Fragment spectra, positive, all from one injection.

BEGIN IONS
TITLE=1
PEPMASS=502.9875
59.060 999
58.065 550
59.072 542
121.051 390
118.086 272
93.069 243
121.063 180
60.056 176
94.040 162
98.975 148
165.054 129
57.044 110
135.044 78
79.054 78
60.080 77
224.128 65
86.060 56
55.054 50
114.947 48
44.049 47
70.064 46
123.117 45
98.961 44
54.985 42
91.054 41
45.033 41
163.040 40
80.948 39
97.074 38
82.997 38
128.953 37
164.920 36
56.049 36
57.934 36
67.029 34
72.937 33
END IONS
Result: By mass alone: 118.086 C5H12NO2+, 94.040 C4H4N3+, 86.060 C4H8NO+, 60.080 C3H10N+, 59.060 C2H7N2+, 58.065 C3H8N+, 57.044 C2H5N2+, 55.054 C4H7+. tR 2.8 min.

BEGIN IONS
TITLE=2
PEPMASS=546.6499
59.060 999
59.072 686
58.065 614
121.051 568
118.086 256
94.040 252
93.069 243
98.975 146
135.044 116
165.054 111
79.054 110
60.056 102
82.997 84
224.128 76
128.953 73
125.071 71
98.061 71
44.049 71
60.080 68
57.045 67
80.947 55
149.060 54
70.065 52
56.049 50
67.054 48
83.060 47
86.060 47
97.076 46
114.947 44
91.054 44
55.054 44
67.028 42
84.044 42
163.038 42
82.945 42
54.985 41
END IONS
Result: By mass alone: 125.071 C6H9N2O+, 118.086 C5H12NO2+, 94.040 C4H4N3+, 70.065 C4H8N+, 59.060 C2H7N2+, 58.065 C3H8N+, 57.045 C2H5N2+. tR 2.5 min.

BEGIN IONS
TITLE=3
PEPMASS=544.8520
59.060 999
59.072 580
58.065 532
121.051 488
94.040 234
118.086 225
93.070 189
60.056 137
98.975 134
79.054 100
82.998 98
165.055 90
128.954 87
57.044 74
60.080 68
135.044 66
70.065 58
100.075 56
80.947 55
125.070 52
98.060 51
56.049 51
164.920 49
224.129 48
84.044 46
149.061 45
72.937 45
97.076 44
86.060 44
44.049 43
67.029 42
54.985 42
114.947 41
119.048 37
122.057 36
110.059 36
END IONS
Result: By mass alone: 118.086 C5H12NO2+, 98.060 C5H8NO+, 94.040 C4H4N3+, 93.070 C7H9+, 70.065 C4H8N+, 59.060 C2H7N2+, 58.065 C3H8N+, 57.044 C2H5N2+. tR 2.5 min.

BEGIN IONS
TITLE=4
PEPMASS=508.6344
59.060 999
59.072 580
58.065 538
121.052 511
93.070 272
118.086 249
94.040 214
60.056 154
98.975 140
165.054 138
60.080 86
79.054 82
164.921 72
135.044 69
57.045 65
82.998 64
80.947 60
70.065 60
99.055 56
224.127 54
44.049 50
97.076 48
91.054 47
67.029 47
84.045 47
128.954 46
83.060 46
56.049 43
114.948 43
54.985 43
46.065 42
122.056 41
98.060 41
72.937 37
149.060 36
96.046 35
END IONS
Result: By mass alone: 118.086 C5H12NO2+, 93.070 C7H9+, 70.065 C4H8N+, 59.060 C2H7N2+, 58.065 C3H8N+, 57.045 C2H5N2+. tR 2.6 min.

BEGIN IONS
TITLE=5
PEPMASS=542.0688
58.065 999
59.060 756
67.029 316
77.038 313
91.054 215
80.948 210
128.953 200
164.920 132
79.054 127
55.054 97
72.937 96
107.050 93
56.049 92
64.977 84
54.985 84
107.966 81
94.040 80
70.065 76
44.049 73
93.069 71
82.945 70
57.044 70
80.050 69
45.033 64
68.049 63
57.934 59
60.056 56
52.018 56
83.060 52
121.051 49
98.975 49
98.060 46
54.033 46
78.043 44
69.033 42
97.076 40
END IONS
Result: By mass alone: 107.050 C7H7O+, 94.040 C4H4N3+, 91.054 C7H7+, 83.060 C4H7N2+, 80.050 C5H6N+, 79.054 C6H7+, 70.065 C4H8N+, 59.060 C2H7N2+, 58.065 C3H8N+. Often a marker: 91.054 (benzyl or tropylium); isomers are possible. tR 2.5 min.

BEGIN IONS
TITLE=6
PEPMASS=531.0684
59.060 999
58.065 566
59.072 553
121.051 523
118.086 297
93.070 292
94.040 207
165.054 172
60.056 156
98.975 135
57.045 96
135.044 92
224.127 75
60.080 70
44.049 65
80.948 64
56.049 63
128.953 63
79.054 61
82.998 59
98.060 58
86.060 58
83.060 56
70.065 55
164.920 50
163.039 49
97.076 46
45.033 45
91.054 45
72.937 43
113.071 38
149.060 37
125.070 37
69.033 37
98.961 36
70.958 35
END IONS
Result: By mass alone: 118.086 C5H12NO2+, 98.060 C5H8NO+, 94.040 C4H4N3+, 93.070 C7H9+, 86.060 C4H8NO+, 83.060 C4H7N2+, 79.054 C6H7+, 70.065 C4H8N+, 59.060 C2H7N2+, 58.065 C3H8N+, 57.045 C2H5N2+, 56.049 C3H6N+. tR 2.7 min.

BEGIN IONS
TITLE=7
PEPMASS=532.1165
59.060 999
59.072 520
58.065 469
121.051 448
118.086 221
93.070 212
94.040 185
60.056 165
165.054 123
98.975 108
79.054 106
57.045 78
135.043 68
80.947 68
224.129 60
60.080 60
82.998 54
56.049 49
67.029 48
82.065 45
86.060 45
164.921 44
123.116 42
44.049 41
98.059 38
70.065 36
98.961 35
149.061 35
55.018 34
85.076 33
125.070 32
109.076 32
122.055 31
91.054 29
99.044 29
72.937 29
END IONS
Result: By mass alone: 118.086 C5H12NO2+, 94.040 C4H4N3+, 93.070 C7H9+, 79.054 C6H7+, 59.060 C2H7N2+, 58.065 C3H8N+, 57.045 C2H5N2+. tR 2.7 min.

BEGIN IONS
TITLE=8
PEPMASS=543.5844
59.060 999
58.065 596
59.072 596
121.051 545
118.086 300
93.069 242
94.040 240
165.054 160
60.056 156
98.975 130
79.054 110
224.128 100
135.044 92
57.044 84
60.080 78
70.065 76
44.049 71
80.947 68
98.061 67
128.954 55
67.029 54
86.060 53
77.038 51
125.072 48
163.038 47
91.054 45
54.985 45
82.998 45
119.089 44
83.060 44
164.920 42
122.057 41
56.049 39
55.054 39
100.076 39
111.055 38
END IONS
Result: By mass alone: 118.086 C5H12NO2+, 94.040 C4H4N3+, 93.069 C7H9+, 86.060 C4H8NO+, 79.054 C6H7+, 67.029 C3H3N2+, 60.080 C3H10N+, 59.060 C2H7N2+, 58.065 C3H8N+. tR 2.7 min.

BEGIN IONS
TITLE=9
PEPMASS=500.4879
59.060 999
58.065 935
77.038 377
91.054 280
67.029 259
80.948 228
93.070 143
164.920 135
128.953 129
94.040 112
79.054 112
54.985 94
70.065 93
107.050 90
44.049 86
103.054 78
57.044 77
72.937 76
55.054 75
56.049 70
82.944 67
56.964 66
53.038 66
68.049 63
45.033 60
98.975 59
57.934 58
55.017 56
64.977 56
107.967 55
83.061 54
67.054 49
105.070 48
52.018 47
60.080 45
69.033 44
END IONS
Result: By mass alone: 107.050 C7H7O+, 103.054 C8H7+, 94.040 C4H4N3+, 93.070 C7H9+, 91.054 C7H7+, 83.061 C4H7N2+, 79.054 C6H7+, 77.038 C6H5+, 70.065 C4H8N+, 59.060 C2H7N2+, 58.065 C3H8N+, 57.044 C2H5N2+, 55.017 C3H3O+. Often a marker: 91.054 (benzyl or tropylium); isomers are possible. tR 2.6 min.

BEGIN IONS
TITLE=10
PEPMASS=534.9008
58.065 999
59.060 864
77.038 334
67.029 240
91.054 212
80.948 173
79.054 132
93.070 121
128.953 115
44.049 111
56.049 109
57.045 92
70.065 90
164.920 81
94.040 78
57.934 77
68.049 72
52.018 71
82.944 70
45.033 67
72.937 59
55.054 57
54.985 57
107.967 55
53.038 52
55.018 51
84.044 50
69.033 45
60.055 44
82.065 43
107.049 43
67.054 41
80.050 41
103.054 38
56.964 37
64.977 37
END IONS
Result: By mass alone: 94.040 C4H4N3+, 93.070 C7H9+, 91.054 C7H7+, 84.044 C4H6NO+, 79.054 C6H7+, 77.038 C6H5+, 70.065 C4H8N+, 68.049 C4H6N+, 59.060 C2H7N2+, 58.065 C3H8N+, 57.045 C2H5N2+, 55.054 C4H7+, 55.018 C3H3O+, 45.033 C2H5O+. Often a marker: 91.054 (benzyl or tropylium); isomers are possible. tR 2.7 min.

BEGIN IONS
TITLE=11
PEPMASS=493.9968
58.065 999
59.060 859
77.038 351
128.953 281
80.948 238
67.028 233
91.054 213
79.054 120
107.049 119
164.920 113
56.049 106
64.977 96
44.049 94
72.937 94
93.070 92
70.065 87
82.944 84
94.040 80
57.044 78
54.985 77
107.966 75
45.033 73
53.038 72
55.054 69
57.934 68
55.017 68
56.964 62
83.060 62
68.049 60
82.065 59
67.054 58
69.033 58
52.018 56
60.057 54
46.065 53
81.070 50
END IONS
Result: By mass alone: 107.049 C7H7O+, 94.040 C4H4N3+, 93.070 C7H9+, 91.054 C7H7+, 83.060 C4H7N2+, 81.070 C6H9+, 77.038 C6H5+, 69.033 C4H5O+, 68.049 C4H6N+, 59.060 C2H7N2+, 58.065 C3H8N+, 55.017 C3H3O+, 46.065 C2H8N+, 45.033 C2H5O+. Often a marker: 91.054 (benzyl or tropylium); isomers are possible. tR 2.5 min.

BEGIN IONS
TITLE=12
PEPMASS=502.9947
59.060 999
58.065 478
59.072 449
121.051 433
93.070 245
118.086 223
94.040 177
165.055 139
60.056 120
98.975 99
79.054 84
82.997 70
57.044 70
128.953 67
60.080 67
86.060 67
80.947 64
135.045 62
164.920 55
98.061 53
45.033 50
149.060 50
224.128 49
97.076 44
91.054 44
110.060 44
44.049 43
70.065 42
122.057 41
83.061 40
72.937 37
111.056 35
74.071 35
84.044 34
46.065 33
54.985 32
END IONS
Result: By mass alone: 118.086 C5H12NO2+, 94.040 C4H4N3+, 93.070 C7H9+, 86.060 C4H8NO+, 79.054 C6H7+, 59.060 C2H7N2+, 58.065 C3H8N+, 57.044 C2H5N2+. tR 2.6 min.

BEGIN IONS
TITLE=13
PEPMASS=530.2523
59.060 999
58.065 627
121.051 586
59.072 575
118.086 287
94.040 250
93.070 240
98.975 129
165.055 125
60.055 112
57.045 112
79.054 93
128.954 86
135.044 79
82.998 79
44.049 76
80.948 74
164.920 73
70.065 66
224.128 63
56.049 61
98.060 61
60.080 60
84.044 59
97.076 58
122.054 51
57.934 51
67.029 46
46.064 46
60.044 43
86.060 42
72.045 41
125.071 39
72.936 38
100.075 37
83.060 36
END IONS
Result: By mass alone: 118.086 C5H12NO2+, 97.076 C5H9N2+, 94.040 C4H4N3+, 93.070 C7H9+, 79.054 C6H7+, 70.065 C4H8N+, 59.060 C2H7N2+, 58.065 C3H8N+, 57.045 C2H5N2+. tR 2.6 min.

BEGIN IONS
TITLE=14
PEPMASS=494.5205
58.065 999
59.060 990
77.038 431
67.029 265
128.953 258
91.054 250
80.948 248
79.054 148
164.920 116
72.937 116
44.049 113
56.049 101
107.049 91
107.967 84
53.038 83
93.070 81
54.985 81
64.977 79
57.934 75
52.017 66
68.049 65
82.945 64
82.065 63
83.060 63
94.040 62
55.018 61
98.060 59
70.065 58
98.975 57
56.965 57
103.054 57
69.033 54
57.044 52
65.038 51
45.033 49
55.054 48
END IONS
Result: By mass alone: 103.054 C8H7+, 98.060 C5H8NO+, 94.040 C4H4N3+, 93.070 C7H9+, 91.054 C7H7+, 83.060 C4H7N2+, 82.065 C5H8N+, 77.038 C6H5+, 65.038 C5H5+, 59.060 C2H7N2+, 58.065 C3H8N+, 55.018 C3H3O+. Often a marker: 91.054 (benzyl or tropylium); isomers are possible. tR 2.5 min.

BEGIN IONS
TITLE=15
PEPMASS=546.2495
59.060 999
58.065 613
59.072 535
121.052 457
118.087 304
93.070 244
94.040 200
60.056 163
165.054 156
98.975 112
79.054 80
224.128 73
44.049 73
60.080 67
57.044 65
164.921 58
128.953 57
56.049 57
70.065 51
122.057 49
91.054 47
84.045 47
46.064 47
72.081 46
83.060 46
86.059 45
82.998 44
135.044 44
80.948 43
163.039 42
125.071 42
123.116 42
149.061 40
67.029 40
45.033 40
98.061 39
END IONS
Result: By mass alone: 118.087 C5H12NO2+, 94.040 C4H4N3+, 93.070 C7H9+, 79.054 C6H7+, 70.065 C4H8N+, 59.060 C2H7N2+, 58.065 C3H8N+, 57.044 C2H5N2+, 56.049 C3H6N+. tR 2.7 min.

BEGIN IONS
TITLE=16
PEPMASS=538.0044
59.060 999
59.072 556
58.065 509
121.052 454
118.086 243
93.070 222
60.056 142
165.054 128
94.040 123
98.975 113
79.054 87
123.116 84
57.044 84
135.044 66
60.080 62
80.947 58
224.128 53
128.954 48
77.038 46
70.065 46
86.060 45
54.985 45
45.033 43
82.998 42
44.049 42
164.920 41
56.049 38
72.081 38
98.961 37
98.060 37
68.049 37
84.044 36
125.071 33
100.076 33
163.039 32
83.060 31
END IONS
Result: By mass alone: 118.086 C5H12NO2+, 94.040 C4H4N3+, 93.070 C7H9+, 79.054 C6H7+, 59.060 C2H7N2+, 58.065 C3H8N+, 57.044 C2H5N2+. tR 2.8 min.

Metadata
Species named by the depositors: Water
Preparation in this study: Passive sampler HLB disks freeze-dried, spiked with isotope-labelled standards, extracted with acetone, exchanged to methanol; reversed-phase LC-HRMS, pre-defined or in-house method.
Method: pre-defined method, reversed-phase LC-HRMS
Material: drinking water passive sampler extract
